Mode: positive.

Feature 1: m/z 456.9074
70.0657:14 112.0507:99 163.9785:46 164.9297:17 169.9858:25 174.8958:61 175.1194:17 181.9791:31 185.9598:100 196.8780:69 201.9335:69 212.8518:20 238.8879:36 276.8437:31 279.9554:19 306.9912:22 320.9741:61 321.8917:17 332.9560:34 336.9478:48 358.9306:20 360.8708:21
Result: Likely inorganic or metal-containing ion. Estimated probability 0.65. RT 0.3 min.

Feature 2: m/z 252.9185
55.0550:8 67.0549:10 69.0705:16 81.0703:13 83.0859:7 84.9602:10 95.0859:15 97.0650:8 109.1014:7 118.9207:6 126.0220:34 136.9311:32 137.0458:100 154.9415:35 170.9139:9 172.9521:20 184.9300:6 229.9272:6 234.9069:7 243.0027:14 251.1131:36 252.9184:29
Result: Neutral losses: HPO3 to 172.9521, H3PO4 to 154.9415. RT 1.0 min.

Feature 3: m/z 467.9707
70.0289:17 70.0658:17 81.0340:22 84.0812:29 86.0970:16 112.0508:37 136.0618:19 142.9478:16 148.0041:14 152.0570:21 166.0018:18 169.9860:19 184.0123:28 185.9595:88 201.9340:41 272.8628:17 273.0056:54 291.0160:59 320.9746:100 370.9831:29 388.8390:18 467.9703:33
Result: By mass alone: 112.0508 C4H6N3O+, 86.0970 C5H12N+, 84.0812 C5H10N+, 81.0340 C5H5O+, 70.0658 C4H8N+, 70.0289 C3H4NO+. Often a marker: 84.0812 (lysine or pipecolate immonium), 70.0658 (proline immonium); isomers are possible. RT 0.4 min.

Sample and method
Species: Mus musculus
Acquired on: Q Exactive
Study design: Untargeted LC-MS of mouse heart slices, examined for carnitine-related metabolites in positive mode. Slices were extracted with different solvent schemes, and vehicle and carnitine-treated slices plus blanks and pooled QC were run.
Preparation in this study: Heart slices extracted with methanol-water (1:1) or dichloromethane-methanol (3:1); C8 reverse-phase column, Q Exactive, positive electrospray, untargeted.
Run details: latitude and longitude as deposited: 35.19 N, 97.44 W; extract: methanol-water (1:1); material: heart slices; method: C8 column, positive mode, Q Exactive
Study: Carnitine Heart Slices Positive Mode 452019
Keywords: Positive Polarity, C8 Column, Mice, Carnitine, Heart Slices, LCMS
